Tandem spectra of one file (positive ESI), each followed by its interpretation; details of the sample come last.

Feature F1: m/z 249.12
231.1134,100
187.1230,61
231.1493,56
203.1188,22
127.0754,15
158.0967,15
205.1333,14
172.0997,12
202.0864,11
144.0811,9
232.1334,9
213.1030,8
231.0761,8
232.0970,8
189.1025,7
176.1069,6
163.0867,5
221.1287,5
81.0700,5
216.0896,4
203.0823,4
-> Low-mass fragments fit 127.0754 C7H11O2+. tR 40 s.

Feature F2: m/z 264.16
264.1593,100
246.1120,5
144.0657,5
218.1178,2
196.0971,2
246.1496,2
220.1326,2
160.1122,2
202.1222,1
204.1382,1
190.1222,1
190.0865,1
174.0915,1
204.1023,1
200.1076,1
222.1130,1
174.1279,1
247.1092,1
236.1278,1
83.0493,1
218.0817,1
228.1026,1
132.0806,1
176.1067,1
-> Low-mass fragments fit 174.1279 C12H16N+, 160.1122 C11H14N+, 144.0657 C6H10NO3+, 132.0806 C9H10N+, 83.0493 C5H7O+. tR 41 s.

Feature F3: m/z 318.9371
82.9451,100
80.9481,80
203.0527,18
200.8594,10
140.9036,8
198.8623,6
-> Likely inorganic or metal-containing ion. tR 36 s.

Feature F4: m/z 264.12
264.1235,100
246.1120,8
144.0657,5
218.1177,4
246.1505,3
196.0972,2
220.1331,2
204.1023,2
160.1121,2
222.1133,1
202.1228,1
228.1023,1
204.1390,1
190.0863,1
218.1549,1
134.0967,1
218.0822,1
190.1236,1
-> Low-mass fragments fit 144.0657 C6H10NO3+, 134.0967 C9H12N+. tR 42 s.

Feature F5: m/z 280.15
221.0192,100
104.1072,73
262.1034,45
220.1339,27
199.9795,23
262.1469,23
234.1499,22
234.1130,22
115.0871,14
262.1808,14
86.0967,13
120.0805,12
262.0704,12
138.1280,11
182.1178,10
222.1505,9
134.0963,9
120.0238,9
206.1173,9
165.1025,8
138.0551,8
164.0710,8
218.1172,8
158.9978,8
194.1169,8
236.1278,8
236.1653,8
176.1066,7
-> Low-mass fragments fit 165.1025 C9H13N2O+, 138.1280 C9H16N+, 115.0871 C5H11N2O+, 104.1072 C5H14NO+, 86.0967 C5H12N+. Commonly read as 104.1072 (choline), though other structures fit. tR 43 s.

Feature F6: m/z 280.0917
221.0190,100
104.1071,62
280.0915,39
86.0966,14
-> Low-mass fragments fit 86.0966 C5H12N+. tR 37 s.

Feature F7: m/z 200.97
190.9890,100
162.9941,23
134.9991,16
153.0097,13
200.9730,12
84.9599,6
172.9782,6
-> Likely inorganic or metal-containing ion. A better scan would help confirm this. tR 33 s.

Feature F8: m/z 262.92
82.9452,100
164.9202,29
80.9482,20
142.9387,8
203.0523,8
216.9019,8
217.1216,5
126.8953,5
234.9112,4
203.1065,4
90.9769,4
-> Likely inorganic or metal-containing ion. tR 37 s.

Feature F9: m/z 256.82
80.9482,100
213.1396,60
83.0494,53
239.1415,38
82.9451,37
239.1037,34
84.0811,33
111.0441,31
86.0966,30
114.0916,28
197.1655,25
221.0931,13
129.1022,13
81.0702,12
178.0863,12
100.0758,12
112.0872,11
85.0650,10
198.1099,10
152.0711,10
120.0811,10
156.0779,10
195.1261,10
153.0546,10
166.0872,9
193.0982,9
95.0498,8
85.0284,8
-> Likely inorganic or metal-containing ion. A better scan would help confirm this. tR 38 s.

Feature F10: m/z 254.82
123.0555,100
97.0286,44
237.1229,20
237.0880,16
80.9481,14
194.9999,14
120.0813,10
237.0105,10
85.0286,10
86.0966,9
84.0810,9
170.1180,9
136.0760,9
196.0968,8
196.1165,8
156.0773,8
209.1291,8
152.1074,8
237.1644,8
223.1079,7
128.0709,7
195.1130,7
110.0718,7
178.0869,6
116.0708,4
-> Likely inorganic or metal-containing ion. A better scan would help confirm this. tR 38 s.

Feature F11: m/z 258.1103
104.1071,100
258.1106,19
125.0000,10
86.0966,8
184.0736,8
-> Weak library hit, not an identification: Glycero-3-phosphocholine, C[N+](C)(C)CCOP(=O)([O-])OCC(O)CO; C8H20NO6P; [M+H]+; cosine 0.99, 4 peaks. Low-mass fragments fit 104.1071 C5H14NO+, 86.0966 C5H12N+. Commonly read as 104.1071 (choline), though other structures fit. tR 38 s.

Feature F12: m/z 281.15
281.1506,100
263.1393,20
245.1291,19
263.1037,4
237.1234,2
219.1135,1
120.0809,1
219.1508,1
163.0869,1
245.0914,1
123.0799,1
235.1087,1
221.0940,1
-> Low-mass fragments fit 120.0809 C8H10N+. tR 42 s.

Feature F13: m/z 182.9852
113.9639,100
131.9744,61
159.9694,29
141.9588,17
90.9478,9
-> Likely inorganic or metal-containing ion. tR 32 s.

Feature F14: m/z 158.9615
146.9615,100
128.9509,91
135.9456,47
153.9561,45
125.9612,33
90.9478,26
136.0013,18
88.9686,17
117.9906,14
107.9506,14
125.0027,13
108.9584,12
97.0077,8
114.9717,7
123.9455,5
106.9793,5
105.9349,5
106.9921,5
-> Likely inorganic or metal-containing ion. tR 32 s.

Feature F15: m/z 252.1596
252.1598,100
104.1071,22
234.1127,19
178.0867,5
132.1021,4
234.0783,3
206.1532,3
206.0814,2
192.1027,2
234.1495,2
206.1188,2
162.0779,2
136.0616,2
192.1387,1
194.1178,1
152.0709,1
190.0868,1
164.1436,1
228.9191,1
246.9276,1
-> Low-mass fragments fit 132.1021 C6H14NO2+, 104.1071 C5H14NO+. Commonly read as 104.1071 (choline), though other structures fit. tR 43 s.

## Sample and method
Source given for the study: environmental samples
Instrument: Q Exactive
Sample metadata: method: C18 reverse phase, positive ESI, Q Exactive; extract: PPL solid-phase extraction, methanol elution; material: seawater dissolved organic matter; latitude and longitude as deposited: 34.85 N, 121.44 W
Study: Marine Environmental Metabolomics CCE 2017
